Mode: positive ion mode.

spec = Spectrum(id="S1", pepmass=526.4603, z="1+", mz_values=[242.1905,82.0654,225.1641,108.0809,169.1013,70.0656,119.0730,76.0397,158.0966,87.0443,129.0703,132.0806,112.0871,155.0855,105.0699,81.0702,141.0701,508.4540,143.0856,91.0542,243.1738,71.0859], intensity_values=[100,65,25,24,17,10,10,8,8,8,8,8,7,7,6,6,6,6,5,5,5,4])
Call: Formula candidates: C35H60NO2+ (96% of fragment height). The first would be C35H59NO2 as [M+H]+. If C35H60NO2+: main product ions: 508.4540 C35H58NO+, 243.1738 C17H23O+, 242.1905 C17H24N+, 225.1641 C17H21+, 169.1013 C13H13+, 158.0966 C11H12N+, 155.0855 C12H11+, 143.0856 C11H11+, 141.0701 C11H9+, 132.0806 C9H10N+, 129.0703 C10H9+, 108.0809 C7H10N+, 105.0699 C8H9+, 91.0542 C7H7+, 87.0443 C4H7O2+, 82.0654 C5H8N+, 81.0702 C6H9+, 76.0397 C2H6NO2+, 71.0859 C5H11+, 70.0656 C4H8N+. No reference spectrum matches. Retention time: 6.5 min.

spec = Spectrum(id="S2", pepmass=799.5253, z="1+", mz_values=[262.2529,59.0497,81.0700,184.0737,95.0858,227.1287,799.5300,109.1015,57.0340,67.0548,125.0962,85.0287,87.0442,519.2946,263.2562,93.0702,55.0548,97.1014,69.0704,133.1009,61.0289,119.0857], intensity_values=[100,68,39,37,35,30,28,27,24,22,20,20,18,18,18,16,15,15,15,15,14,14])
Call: Small ions: 133.1009 C10H13+, 119.0857 C9H11+, 109.1015 C8H13+, 97.1014 C7H13+, 95.0858 C7H11+, 93.0702 C7H9+, 87.0442 C4H7O2+, 85.0287 C4H5O2+, 81.0700 C6H9+, 69.0704 C5H9+, 67.0548 C5H7+, 61.0289 C2H5O2+, 59.0497 C3H7O+, 57.0340 C3H5O+, 55.0548 C4H7+. No formula scored well. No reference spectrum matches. Retention time: 6.4 min.

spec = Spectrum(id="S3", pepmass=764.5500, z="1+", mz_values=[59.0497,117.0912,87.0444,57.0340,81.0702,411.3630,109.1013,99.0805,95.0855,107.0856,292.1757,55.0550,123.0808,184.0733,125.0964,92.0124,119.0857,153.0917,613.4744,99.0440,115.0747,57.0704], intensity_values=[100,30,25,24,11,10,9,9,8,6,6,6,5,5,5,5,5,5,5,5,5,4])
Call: Small ions: 119.0857 C9H11+, 109.1013 C8H13+, 107.0856 C8H11+, 95.0855 C7H11+, 87.0444 C4H7O2+, 81.0702 C6H9+, 59.0497 C3H7O+, 57.0340 C3H5O+, 55.0550 C4H7+. No formula scored well. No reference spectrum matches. Retention time: 6.8 min.

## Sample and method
Sample origin: Homo sapiens
MS platform: Q Exactive
Extract: ethanol-water (9:1)
Method: C18 positive ESI, Q Exactive
Material: feces
Clinical group: healthy
Study: Amerindians UrbanizationGradient
Accession: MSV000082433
